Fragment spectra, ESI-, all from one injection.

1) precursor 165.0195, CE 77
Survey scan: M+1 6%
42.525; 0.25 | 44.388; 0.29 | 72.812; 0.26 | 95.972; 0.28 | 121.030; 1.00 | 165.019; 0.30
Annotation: The ion is C8H5O4-. This scan alone may not settle the call. Observed at 1031 s.

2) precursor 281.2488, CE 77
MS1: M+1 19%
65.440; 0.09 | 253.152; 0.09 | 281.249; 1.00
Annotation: Ion formula probably C18H33O2-. This scan alone may not settle the call. Observed at 1031 s.

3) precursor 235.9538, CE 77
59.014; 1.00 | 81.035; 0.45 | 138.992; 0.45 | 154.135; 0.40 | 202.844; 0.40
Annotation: Likely inorganic or metal-containing ion. This scan alone may not settle the call. Observed at 1032 s.

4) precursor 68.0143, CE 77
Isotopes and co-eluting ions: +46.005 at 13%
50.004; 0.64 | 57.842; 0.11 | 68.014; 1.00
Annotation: C3H2NO-; most likely C3H3NO as [M-H]-. No structure assigned. This scan alone may not settle the call. Observed at 1032 s.
Assigned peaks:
  50.004 C3N- (loss of H2O)
  68.014 C3H2NO- precursor
Structure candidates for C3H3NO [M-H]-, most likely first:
  2-aminocycloprop-2-en-1-one, Nc1cc1=O: 24%
  Propiolamide, C#CC(N)=O: 6%
  2-hydroxyprop-2-enenitrile, C=C(O)C#N: 3%
  other: 67%

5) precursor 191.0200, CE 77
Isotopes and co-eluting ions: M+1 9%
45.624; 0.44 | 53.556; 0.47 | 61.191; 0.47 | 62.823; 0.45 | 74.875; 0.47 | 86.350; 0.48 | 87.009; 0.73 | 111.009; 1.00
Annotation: Tentatively Citric acid, O=C(O)CC(O)(CC(=O)O)C(=O)O or a related isomer (C6H8O7, [M-H]-). Some main peaks are unassigned, so the spectrum may be mixed. Observed at 1032 s.

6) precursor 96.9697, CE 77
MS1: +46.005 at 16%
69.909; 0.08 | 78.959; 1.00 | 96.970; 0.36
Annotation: Ion formula probably CH2ClO3-. This scan alone may not settle the call. Observed at 1033 s.
Assigned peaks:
  78.959 CClO2- (loss of H2O)
  96.970 CH2ClO3- precursor
Structure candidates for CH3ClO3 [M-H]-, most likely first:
  chloromethanetriol, OC(O)(O)Cl: 23%
  other: 77%

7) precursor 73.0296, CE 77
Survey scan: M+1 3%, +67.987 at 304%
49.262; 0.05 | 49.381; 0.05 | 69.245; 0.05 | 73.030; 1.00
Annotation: The ion is C3H5O2-. This scan alone may not settle the call. Observed at 1033 s.

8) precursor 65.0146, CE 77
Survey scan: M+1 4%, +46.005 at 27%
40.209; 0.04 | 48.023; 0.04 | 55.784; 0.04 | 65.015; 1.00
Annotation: The ion is C3HN2-. This scan alone may not settle the call. Observed at 1033 s.

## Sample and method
Sample origin: Escherichia coli
Acquired on: Thermo Orbitrap Exploris 240
Time: 0 h
Dose: 4x MIC
Material: bacterial cell pellet
Strain: clinical isolate
Project: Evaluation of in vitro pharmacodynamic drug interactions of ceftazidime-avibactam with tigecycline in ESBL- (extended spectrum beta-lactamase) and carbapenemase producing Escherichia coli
